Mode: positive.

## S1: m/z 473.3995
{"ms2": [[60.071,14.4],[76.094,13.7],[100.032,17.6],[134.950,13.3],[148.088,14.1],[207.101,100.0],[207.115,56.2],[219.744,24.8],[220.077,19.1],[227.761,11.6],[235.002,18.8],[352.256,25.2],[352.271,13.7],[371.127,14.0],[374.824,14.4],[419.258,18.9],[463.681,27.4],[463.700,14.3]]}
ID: [M+H]+ of C31H52O3; a weak lead is alpha-TOCHOPHERYL ACETATE, CC(=O)Oc1c(C)c(C)c2c(c1C)CCC(C)(CCCC(C)CCCC(C)CCCC(C)C)O2 or something close to it. Some main peaks are unassigned, so the spectrum may be mixed. Retention 11 s.

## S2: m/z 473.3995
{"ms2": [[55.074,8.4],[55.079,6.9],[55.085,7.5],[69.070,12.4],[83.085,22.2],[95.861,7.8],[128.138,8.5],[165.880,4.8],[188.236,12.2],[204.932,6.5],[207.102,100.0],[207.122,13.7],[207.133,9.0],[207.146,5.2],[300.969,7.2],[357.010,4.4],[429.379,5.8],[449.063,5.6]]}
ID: Main product ions: 207.102 C12H15O3+, 83.085 C6H11+, 69.070 C5H9+. [M+H]+ of C31H52O3; a weak lead is alpha-TOCHOPHERYL ACETATE, CC(=O)Oc1c(C)c(C)c2c(c1C)CCC(C)(CCCC(C)CCCC(C)CCCC(C)C)O2 or something close to it. (p = 0.54). Retention 18 s.
Structure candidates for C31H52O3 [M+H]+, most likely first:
  alpha-TOCHOPHERYL ACETATE, CC(=O)Oc1c(C)c(C)c2c(c1C)CCC(C)(CCCC(C)CCCC(C)CCCC(C)C)O2, p=0.54
  other, p=0.46

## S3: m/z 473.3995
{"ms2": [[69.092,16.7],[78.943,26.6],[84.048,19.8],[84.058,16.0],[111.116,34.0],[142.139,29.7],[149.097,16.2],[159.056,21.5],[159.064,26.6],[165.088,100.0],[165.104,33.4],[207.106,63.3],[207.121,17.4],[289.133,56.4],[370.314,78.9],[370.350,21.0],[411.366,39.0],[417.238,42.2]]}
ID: Best ion formula, uncertain: C31H53O3+. Some main peaks are unassigned, so the spectrum may be mixed. Retention 20 s.

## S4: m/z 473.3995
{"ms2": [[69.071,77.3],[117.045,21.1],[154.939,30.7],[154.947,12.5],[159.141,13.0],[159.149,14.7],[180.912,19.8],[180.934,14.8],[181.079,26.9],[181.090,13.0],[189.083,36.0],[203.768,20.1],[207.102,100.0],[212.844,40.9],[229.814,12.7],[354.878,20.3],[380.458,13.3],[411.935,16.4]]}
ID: Fragment formulas: 207.102 C12H15O3+, 69.071 C5H9+. [M+H]+ of C31H52O3; a weak lead is alpha-TOCHOPHERYL ACETATE, CC(=O)Oc1c(C)c(C)c2c(c1C)CCC(C)(CCCC(C)CCCC(C)CCCC(C)C)O2 or something close to it. Some main peaks are unassigned, so the spectrum may be mixed. Retention 22 s.

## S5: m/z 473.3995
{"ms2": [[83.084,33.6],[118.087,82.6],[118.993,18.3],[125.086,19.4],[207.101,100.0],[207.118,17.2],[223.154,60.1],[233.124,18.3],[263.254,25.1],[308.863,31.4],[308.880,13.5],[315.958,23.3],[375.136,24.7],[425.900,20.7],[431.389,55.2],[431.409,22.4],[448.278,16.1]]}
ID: Precursor loses C2H2O to 431.389. Assigned ions: 431.389 C29H51O2+, 207.101 C12H15O3+. alpha-TOCHOPHERYL ACETATE, CC(=O)Oc1c(C)c(C)c2c(c1C)CCC(C)(CCCC(C)CCCC(C)CCCC(C)C)O2 or a close isomer (C31H52O3, [M+H]+). Some main peaks are unassigned, so the spectrum may be mixed. Retention 28 s.

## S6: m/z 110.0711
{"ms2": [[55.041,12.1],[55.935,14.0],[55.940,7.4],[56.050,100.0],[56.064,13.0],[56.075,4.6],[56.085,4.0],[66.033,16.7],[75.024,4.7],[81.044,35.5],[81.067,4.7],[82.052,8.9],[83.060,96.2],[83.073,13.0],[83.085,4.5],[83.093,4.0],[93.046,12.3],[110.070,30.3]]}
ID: Precursor loses NH3 to 93.046, HCN to 83.060. Likely formula C5H7N3 ([M+H]+, ion C5H8N3+). A better scan would help confirm this. (p = 0.84). Retention 35 s.
Structure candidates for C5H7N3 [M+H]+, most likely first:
  3,4-diaminopyridine, N=c1cc[nH]cc1N, p=0.14
  2,3-Diaminopyridine, Nc1cccnc1N, p=0.05
  other, p=0.81

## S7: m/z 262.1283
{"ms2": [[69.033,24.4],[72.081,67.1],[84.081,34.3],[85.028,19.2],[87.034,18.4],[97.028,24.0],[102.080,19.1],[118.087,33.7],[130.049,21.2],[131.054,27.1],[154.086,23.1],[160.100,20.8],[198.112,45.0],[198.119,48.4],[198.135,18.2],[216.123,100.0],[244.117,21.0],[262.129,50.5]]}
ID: Precursor loses H2O to 244.117, CH2O2 to 216.123, CH2O2 + H2O to 198.112. Peaks explained: 216.123 C10H18NO4+, 198.112 C10H16NO3+, 72.081 C4H10N+. Likely formula C11H19NO6 ([M+H]+, ion C11H20NO6+). (p = 0.77). Retention 41 s.

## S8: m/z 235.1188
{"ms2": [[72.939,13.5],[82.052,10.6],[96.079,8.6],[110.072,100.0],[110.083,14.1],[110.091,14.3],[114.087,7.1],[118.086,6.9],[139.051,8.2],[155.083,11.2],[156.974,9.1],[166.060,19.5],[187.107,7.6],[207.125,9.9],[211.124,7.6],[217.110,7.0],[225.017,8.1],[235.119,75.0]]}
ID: Tentatively Cyclo(his-pro), O=C1C(Cc2cnc[nH]2)N=C(O)C2CCCN12 (C11H14N4O2, [M+H]+). Likely class: Carboxylic acids and derivatives. A better scan would help confirm this. (p = 0.58). Retention 43 s.
Structure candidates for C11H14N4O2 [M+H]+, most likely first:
  Cyclo(his-pro), O=C1C(Cc2cnc[nH]2)N=C(O)C2CCCN12, p=0.58
  other, p=0.42

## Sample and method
Sample origin: Bacillus subtilis
Acquired on: 6545 Q-TOF LC/MS
Preparation in this study: Culture extracts analysed by LC-MS/MS on an Agilent 6545 Q-TOF.
This injection: strain: NCIB 3610
Project: Bacillus subtilis 3610 TTC induction preliminary results v1
Keywords: Bacillus, Tetrazolium salt, Antagonism, Antimicrobial induction
